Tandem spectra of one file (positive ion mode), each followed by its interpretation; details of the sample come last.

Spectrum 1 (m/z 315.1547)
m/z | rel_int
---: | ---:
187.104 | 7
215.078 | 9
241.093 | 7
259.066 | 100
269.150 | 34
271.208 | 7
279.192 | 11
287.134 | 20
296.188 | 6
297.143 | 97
Ion formula probably C17H24NaO4+. This ion alone may not settle the call. RT 12.4 min.

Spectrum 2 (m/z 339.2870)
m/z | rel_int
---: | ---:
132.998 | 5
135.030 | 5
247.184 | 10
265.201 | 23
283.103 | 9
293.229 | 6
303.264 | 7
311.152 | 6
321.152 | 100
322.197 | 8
The ion is C21H39O3+. A better scan would help confirm this. Much of the strong signal is not assigned to this ion. RT 12.4 min.

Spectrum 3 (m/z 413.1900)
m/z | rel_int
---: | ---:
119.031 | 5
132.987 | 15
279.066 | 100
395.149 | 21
Ion formula probably C22H30NaO6+. A better scan would help confirm this. Much of the strong signal is not assigned to this ion. RT 12.5 min.

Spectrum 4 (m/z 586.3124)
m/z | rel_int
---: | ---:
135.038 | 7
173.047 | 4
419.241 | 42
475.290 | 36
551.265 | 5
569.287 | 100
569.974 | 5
Tentatively CC(C)(c1ccc(O)cc1)c1ccc(OCC(O)COc2ccc(C(C)(C)c3ccc(OCC4CO4)cc3)cc2)cc1 (C36H40O6, [M+NH4]+). A better scan would help confirm this. (p = 0.51). RT 12.6 min.
Peak assignments: m/z 569.287 C36H41O6+; m/z 419.241 C24H35O6+
Structure candidates for C36H40O6 [M+NH4]+, most likely first: 51% CC(C)(c1ccc(O)cc1)c1ccc(OCC(O)COc2ccc(C(C)(C)c3ccc(OCC4CO4)cc3)cc2)cc1; 10% CC1(C)c2ccc(cc2)OCC(O)COc2ccc(cc2)C(C)(C)c2ccc(cc2)OCC(O)COc2ccc1cc2; 39% not listed

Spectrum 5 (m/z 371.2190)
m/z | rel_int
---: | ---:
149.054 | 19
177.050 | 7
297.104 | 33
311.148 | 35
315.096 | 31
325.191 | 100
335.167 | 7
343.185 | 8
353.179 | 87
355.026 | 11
Ion formula probably C23H31O4+. A better scan would help confirm this. Much of the strong signal is not assigned to this ion. RT 12.6 min.

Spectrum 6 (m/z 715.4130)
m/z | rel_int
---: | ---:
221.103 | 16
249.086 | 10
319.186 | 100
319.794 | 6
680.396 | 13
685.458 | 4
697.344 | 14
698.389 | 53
Mass differences fit NH3 to 698.389. Ranked ion formulas (unconfirmed): C40H63N2O5S2+, score 0.14. RT 12.7 min.

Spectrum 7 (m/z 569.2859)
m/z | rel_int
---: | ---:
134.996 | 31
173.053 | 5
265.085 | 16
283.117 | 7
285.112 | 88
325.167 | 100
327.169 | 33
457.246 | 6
Ion formula probably C36H41O6+. A better scan would help confirm this. RT 12.7 min.

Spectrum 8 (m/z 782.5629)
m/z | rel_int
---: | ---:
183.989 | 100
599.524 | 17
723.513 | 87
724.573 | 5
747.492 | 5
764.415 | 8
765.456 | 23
Ion formula probably C44H81NO8P+. A better scan would help confirm this. RT 12.8 min.

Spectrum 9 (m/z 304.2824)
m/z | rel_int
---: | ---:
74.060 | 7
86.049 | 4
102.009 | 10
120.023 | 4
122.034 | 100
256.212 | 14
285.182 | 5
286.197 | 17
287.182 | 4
Ion formula probably C17H38NO3+. A better scan would help confirm this. Much of the strong signal is not assigned to this ion. RT 12.9 min.

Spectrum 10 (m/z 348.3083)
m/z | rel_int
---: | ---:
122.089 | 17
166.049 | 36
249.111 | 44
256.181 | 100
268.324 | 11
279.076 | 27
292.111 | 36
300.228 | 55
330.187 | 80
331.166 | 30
The ion is C19H42NO4+. A better scan would help confirm this. RT 12.9 min.

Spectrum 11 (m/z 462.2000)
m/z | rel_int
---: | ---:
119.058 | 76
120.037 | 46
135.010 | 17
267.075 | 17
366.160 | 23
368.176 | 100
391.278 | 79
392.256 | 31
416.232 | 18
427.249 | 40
Ion formula probably C26H28N3O5+. A better scan would help confirm this. RT 12.9 min.

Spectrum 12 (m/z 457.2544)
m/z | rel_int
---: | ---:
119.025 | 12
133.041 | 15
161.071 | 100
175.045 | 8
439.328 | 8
Ion formula probably C27H37O6+. A better scan would help confirm this. Much of the strong signal is not assigned to this ion. RT 13.1 min.

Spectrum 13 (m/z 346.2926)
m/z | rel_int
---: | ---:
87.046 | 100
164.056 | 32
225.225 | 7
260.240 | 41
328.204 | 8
The ion is C19H40NO4+. A better scan would help confirm this. Much of the strong signal is not assigned to this ion. RT 13.3 min.

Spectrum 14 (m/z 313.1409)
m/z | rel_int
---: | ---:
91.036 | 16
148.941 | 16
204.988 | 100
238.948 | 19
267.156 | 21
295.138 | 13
The ion is C19H21O4+. A better scan would help confirm this. Much of the strong signal is not assigned to this ion. RT 13.4 min.

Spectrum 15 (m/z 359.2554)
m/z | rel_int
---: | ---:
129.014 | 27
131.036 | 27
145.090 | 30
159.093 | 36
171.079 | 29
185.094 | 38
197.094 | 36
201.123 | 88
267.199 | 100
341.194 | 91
Ion formula probably C23H35O3+. Much of the strong signal is not assigned to this ion. RT 13.9 min.

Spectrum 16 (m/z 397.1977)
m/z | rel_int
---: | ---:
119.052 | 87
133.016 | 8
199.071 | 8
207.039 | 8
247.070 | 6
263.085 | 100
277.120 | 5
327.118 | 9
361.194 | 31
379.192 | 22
The ion is C24H29O5+. A better scan would help confirm this. Much of the strong signal is not assigned to this ion. RT 13.9 min.

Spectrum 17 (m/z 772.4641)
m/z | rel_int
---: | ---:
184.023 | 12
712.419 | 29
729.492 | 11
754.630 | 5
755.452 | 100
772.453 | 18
Ion formula probably C36H70NO16+. A better scan would help confirm this. Much of the strong signal is not assigned to this ion. RT 13.9 min.

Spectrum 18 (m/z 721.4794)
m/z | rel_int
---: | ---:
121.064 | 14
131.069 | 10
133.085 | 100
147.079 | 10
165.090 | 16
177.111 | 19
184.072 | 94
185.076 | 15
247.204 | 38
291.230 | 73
Fragments with one fitting formula: 133.085 C6H13O3+, 131.069 C6H11O3+, 121.064 C8H9O+. Possible markers: 133.085 (polyethylene glycol unit). RT 14.1 min.

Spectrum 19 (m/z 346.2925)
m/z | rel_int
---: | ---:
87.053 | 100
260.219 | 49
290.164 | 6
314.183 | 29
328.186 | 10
Ion formula probably C19H40NO4+. A better scan would help confirm this. RT 14.3 min.

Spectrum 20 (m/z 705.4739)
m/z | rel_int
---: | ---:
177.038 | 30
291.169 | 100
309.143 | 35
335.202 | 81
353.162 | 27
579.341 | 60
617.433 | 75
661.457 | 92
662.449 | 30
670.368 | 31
Ion formula probably C37H69O12+. A better scan would help confirm this. Much of the strong signal is not assigned to this ion. RT 14.4 min.

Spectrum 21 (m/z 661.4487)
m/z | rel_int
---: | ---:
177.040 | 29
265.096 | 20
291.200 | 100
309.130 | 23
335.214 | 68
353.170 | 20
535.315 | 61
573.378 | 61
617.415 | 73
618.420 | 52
Ion formula probably C35H65O11+. A better scan would help confirm this. Much of the strong signal is not assigned to this ion. RT 14.5 min.

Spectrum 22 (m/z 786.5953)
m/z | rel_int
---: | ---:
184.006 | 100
Ion formula probably C44H85NO8P+. Likely class: Glycerophospholipids. (p = 0.76). RT 14.5 min.

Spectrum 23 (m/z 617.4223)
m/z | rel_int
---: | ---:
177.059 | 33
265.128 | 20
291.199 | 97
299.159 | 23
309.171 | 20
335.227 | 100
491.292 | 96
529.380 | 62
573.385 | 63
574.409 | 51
The ion is C33H61O10+. A better scan would help confirm this. Much of the strong signal is not assigned to this ion. RT 14.6 min.

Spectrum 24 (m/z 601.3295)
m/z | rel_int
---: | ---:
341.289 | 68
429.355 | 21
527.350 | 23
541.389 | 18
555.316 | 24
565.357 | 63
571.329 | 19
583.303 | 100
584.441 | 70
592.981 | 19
The ion is C27H54O12P+. A better scan would help confirm this. Much of the strong signal is not assigned to this ion. RT 14.7 min.

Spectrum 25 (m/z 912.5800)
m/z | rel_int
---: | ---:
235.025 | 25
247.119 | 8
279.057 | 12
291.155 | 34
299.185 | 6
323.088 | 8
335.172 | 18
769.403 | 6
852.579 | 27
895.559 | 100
Ion formula probably C45H86NO17+. A better scan would help confirm this. (p = 0.77). RT 14.7 min.
Peak assignments: m/z 895.559 C45H83O17+; m/z 335.172 C18H25NO5+•; m/z 323.088 C19H15O5+; m/z 279.057 C9H13NO9+•

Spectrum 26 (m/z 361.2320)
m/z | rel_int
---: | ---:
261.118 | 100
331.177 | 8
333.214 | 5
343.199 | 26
Ion formula probably C20H34NaO4+. This ion alone may not settle the call. Much of the strong signal is not assigned to this ion. RT 14.8 min.

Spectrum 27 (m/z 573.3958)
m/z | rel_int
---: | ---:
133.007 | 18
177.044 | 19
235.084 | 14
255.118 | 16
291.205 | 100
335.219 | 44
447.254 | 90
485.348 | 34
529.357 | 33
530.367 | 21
Ion formula probably C31H57O9+. A better scan would help confirm this. Much of the strong signal is not assigned to this ion. RT 14.8 min.

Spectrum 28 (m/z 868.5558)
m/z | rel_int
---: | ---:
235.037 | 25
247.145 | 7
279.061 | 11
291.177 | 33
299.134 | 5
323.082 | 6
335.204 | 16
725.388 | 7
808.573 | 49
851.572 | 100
The ion is C43H82NO16+. A better scan would help confirm this. RT 14.8 min.

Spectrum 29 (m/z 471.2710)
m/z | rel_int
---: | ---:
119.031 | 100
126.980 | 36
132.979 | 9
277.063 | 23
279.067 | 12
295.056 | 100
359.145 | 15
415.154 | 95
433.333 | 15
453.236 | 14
Ion formula probably C28H39O6+. Much of the strong signal is not assigned to this ion. RT 14.9 min.

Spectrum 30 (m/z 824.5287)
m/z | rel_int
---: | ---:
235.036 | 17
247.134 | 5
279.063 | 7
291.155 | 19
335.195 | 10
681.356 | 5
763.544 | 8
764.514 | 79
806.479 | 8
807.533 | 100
Ion formula probably C41H78NO15+. A better scan would help confirm this. RT 15.0 min.

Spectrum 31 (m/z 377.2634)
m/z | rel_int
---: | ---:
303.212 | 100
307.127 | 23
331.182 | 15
Ion formula probably C21H38NaO4+. A better scan would help confirm this. Much of the strong signal is not assigned to this ion. RT 15.0 min.

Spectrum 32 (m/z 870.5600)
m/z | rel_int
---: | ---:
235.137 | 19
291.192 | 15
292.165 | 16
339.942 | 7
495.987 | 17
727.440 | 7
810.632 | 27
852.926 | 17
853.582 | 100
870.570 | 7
Ion formula probably C43H82NO16+. The selected precursor is its M+2 isotope peak. RT 15.0 min.

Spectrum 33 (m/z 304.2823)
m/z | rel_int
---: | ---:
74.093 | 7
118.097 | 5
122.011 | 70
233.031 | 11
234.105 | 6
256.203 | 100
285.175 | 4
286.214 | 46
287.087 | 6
The ion is C17H38NO3+. A better scan would help confirm this. RT 15.0 min.

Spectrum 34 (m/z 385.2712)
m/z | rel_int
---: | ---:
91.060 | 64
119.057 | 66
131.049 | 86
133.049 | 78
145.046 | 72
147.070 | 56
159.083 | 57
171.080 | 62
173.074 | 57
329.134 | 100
Ion formula probably C25H37O3+. Much of the strong signal is not assigned to this ion. RT 15.2 min.

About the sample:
Source: Homo sapiens
MS platform: LTQ Orbitrap Velos
Preparation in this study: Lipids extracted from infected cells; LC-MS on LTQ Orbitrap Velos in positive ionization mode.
Treatment: icSARS-CoV delta ORF6 mutant infection
Strain: 2B4
Material: cells
Method: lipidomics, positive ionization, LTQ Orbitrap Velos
Time: 60 h post-infection
Dose: MOI 5
Data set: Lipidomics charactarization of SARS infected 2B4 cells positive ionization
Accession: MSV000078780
